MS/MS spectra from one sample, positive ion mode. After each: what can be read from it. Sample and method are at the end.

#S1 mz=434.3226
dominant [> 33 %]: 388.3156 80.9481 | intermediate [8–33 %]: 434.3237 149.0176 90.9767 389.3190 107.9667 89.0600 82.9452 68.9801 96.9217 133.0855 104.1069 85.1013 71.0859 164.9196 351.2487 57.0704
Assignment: Low-mass fragments fit 104.1069 C5H14NO+, 89.0600 C4H9O2+, 85.1013 C6H13+. No formula scored well. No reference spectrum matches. RT 12.3 min.

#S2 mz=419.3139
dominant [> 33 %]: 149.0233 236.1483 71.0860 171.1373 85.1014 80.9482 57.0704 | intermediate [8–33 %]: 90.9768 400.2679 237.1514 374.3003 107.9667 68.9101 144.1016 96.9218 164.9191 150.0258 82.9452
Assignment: Best ion formula, uncertain: C26H43O4+. The call may need more than this one scan. RT 12.3 min.
Structure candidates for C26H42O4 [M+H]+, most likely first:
Maxacalcitol, C=C1C(=CC=C2CCCC3(C)C2CCC3C(C)OCCC(C)(C)O)CC(O)CC1O, p=7%
Diisononyl phthalate, CC(C)CCCCCCOC(=O)c1ccccc1C(=O)OCCCCCCC(C)C, p=6%
Bis(3,5,5-trimethylhexyl) phthalate, CC(CCOC(=O)c1ccccc1C(=O)OCCC(C)CC(C)(C)C)CC(C)(C)C, p=3%
not listed, p=84%

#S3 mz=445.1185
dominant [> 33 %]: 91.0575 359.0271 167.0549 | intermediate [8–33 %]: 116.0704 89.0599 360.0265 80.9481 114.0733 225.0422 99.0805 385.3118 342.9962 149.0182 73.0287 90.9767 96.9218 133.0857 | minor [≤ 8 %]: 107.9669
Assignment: Tentatively alacepril, CC(=O)SCC(C)C(=O)N1CCCC1C(=O)NC(Cc1ccccc1)C(=O)O or a related isomer (C20H26N2O5S, [M+K]+). RT 12.3 min.

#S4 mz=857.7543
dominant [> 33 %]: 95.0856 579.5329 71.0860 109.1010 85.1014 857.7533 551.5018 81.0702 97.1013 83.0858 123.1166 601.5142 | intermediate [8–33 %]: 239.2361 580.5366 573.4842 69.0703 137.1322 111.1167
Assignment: Best ion formula, uncertain: C53H102NaO6+. RT 12.3 min.

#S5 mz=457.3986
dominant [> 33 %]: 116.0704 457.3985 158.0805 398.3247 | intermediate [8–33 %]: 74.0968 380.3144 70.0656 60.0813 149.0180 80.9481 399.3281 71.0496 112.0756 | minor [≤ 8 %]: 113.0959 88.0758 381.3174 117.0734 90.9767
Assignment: Low-mass fragments fit 116.0704 C5H10NO2+, 74.0968 C4H12N+, 70.0656 C4H8N+. Tentative formulas, best first: C26H53N2O4+ (score 0.58, explains 73%). If right, neutral C26H52N2O4, [M+H]+. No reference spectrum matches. RT 12.3 min.

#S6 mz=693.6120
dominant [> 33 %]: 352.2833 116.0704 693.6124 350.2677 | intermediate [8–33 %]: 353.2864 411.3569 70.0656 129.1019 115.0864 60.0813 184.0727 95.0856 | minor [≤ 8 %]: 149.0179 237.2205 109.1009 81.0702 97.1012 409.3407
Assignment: Best ion formula, uncertain: C42H81N2O5+. The call may need more than this one scan. RT 12.3 min.

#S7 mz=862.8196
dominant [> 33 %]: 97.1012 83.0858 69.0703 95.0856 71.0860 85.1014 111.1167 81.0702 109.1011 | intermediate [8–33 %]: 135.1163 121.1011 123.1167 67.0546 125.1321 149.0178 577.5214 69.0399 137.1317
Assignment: Best ion formula, uncertain: C55H108NO5+. RT 12.3 min.

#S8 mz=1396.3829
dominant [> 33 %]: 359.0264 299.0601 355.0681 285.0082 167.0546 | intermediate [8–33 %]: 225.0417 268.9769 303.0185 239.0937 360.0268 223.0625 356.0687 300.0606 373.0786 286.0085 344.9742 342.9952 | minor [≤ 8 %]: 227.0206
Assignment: Reads as siloxane background ion. RT 12.4 min.

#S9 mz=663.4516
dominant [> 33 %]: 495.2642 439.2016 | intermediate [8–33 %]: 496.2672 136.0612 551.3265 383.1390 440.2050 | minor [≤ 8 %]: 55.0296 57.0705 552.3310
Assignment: Likely Tris(2,4-di-tert-butylphenyl)phosphate, CC(C)(C)c1ccc(OP(=O)(Oc2ccc(C(C)(C)C)cc2C(C)(C)C)Oc2ccc(C(C)(C)C)cc2C(C)(C)C)c(C(C)(C)C)c1 (C42H63O4P, [M+H]+). Likely class: Organic phosphoric acids and derivatives. RT 12.4 min.
Structure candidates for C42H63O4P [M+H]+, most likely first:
Tris(2,4-di-tert-butylphenyl)phosphate, CC(C)(C)c1ccc(OP(=O)(Oc2ccc(C(C)(C)C)cc2C(C)(C)C)Oc2ccc(C(C)(C)C)cc2C(C)(C)C)c(C(C)(C)C)c1, p=80%
not listed, p=20%

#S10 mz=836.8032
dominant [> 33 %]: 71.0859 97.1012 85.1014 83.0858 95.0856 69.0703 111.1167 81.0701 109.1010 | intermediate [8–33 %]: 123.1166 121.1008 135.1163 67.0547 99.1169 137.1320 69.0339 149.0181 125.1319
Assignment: C53H106NO5+; most likely C53H102O5 as [M+NH4]+. No structure assigned. RT 12.4 min.

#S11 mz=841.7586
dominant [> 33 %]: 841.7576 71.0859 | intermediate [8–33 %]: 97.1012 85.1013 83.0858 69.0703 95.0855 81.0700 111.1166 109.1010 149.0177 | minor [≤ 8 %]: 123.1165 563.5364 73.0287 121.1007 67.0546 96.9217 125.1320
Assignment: Best ion formula, uncertain: C53H102NaO5+. RT 12.4 min.

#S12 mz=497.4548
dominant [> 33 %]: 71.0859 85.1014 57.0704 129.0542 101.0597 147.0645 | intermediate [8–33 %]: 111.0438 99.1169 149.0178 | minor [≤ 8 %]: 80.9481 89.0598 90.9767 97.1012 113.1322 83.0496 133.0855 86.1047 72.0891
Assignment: Low-mass fragments fit 85.1014 C6H13+, 71.0859 C5H11+, 57.0704 C4H9+. Tentative formulas, best first: C31H61O4+ (score 0.90, explains 84%). If right, neutral C31H60O4, [M+H]+. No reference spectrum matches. RT 12.4 min.

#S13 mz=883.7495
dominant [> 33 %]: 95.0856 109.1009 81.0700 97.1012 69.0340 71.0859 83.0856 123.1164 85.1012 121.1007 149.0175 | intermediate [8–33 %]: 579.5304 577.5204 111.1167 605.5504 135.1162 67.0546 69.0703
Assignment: Best ion formula, uncertain: C55H104KO5+. RT 12.4 min.

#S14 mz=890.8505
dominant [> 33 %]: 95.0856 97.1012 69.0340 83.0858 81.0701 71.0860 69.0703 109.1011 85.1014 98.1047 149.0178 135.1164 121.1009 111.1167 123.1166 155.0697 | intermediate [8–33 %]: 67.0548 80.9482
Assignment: Best ion formula, uncertain: C57H112NO5+. This ion alone may not settle the call. RT 12.4 min.

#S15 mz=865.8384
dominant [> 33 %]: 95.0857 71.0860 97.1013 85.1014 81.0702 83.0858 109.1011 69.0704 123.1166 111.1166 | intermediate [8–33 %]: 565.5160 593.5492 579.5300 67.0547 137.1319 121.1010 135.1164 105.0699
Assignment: Low-mass fragments fit 97.1013 C7H13+, 95.0857 C7H11+, 71.0860 C5H11+. No formula scored well. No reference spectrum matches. RT 12.5 min.

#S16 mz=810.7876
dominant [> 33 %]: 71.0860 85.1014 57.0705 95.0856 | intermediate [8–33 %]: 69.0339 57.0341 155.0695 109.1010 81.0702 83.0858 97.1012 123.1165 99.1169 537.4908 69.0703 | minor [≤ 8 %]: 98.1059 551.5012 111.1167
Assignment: Best ion formula, uncertain: C51H104NO5+. RT 12.5 min.

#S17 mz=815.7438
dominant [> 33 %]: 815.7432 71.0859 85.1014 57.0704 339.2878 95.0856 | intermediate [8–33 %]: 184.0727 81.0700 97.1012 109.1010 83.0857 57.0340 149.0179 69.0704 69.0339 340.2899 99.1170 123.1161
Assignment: Low-mass fragments fit 85.1014 C6H13+, 71.0859 C5H11+, 57.0704 C4H9+. No formula scored well. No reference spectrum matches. RT 12.5 min.

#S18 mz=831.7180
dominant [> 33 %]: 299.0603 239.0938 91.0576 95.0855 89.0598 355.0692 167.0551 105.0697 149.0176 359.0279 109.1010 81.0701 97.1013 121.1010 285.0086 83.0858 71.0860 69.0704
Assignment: Low-mass fragments fit 105.0697 C8H9+, 95.0855 C7H11+, 89.0598 C4H9O2+. No formula scored well. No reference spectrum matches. RT 12.5 min.

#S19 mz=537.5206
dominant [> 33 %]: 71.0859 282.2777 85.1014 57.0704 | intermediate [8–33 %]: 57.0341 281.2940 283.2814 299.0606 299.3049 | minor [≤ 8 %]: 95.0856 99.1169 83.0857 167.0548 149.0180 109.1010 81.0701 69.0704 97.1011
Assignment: Low-mass fragments fit 85.1014 C6H13+, 71.0859 C5H11+, 57.0704 C4H9+. No formula scored well. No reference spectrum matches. RT 12.5 min.

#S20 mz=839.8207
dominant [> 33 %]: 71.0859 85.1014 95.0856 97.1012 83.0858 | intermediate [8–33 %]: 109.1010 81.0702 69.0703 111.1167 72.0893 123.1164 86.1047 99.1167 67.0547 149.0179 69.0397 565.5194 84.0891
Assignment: Low-mass fragments fit 95.0856 C7H11+, 85.1014 C6H13+, 71.0859 C5H11+. No formula scored well. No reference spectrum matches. RT 12.5 min.

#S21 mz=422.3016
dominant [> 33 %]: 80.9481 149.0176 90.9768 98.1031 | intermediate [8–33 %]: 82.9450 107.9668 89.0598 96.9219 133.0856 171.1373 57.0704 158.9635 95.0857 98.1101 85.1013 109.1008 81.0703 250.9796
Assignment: Low-mass fragments fit 133.0856 C6H13O3+, 89.0598 C4H9O2+, 57.0704 C4H9+. No formula scored well. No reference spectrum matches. RT 12.5 min.

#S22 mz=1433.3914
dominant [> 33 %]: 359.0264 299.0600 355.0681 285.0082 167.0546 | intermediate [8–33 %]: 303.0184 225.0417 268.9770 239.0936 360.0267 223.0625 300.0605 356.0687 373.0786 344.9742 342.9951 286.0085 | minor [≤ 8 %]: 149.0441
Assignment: Reads as siloxane background ion. RT 12.6 min.

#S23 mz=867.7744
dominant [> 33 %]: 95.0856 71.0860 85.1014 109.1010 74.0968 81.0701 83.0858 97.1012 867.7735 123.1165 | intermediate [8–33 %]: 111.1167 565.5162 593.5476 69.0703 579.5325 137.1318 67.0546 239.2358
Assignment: Best ion formula, uncertain: C55H104NaO5+. RT 12.6 min.

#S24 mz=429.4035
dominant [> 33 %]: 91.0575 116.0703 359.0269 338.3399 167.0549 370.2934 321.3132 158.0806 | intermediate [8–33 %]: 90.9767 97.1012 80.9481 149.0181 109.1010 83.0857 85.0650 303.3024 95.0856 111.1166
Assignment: Low-mass fragments fit 116.0703 C5H10NO2+, 109.1010 C8H13+, 97.1012 C7H13+. No formula scored well. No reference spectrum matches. RT 12.6 min.

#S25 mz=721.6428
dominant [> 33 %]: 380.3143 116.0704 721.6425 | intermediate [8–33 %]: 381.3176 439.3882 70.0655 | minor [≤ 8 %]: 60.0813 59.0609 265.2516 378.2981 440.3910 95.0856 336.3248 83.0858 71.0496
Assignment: Low-mass fragments fit 116.0704 C5H10NO2+, 70.0655 C4H8N+, 60.0813 C3H10N+. Tentative formulas, best first: C44H85N2O5+ (score 0.77, explains 80%). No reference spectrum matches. RT 12.6 min.

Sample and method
Source: Mus musculus
Mass spectrometer: Q Exactive Plus
Sample: strain: Neuro-2a; treatment: acetamiprid; material: cells
Title: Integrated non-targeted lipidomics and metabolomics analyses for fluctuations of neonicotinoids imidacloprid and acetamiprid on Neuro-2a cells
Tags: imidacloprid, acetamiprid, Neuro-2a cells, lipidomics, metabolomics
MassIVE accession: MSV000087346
